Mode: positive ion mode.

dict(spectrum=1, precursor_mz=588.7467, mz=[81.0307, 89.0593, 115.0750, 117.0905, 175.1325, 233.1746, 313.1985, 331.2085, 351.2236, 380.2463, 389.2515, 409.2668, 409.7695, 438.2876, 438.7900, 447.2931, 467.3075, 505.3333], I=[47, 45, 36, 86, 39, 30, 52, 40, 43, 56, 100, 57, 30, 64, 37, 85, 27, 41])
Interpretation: Low-mass fragments fit 117.0905 C6H13O2+, 115.0750 C6H11O2+, 89.0593 C4H9O2+. Commonly read as 89.0593 (polyethylene glycol unit), though other structures fit. RT = 14.0 min

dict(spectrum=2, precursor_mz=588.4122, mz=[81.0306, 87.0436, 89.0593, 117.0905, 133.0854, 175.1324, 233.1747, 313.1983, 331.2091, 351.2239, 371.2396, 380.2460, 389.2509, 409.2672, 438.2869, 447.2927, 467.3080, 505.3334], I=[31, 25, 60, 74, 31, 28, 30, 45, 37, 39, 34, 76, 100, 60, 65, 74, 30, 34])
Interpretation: Low-mass fragments fit 117.0905 C6H13O2+, 89.0593 C4H9O2+, 87.0436 C4H7O2+. Commonly read as 89.0593 (polyethylene glycol unit), though other structures fit. RT = 14.0 min

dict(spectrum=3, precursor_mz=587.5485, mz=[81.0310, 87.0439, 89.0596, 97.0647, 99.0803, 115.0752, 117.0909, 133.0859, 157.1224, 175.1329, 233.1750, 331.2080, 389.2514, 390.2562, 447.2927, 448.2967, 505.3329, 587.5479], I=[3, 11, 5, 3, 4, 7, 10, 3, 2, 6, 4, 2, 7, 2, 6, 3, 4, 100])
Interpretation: Best ion formula, uncertain: C36H72N2NaO2+. Another ion of the same compound would help confirm this. RT = 14.0 min.
Peak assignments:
  587.5479 = C36H72N2NaO2+ (precursor)
  157.1224 = C9H17O2+
  117.0909 = C6H13O2+
  115.0752 = C6H11O2+
  99.0803 = C6H11O+
  97.0647 = C6H9O+
  87.0439 = C4H7O2+
  81.0310 = C3H6NaO+

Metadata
Organism: Burkholderia
Instrument: Orbitrap ID-X
Medium: M9
Extract: XAD resin
Method: Orbitrap ID-X LC-MS/MS
Dataset: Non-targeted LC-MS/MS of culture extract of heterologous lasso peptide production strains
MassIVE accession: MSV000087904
